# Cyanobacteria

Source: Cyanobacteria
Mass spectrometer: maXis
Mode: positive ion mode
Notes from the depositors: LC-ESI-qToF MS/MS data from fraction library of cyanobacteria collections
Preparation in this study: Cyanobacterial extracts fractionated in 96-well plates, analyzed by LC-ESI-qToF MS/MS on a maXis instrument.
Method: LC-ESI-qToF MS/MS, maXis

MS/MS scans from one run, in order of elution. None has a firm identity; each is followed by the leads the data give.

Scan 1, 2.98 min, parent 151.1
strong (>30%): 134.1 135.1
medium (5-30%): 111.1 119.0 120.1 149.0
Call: Tentative composition C9H15N2+.

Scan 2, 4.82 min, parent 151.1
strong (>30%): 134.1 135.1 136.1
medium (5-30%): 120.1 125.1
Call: C9H15N2+; most likely C9H14N2 as [M+H]+. No structure assigned.

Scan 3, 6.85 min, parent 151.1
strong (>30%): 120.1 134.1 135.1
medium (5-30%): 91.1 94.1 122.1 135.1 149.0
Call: Tentative composition C9H15N2+.

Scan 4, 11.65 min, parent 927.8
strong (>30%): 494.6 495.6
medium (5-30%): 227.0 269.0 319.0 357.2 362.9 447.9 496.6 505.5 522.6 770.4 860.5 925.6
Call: Tentative composition C59H108NO6+. The selected precursor is its M+1 isotope peak.
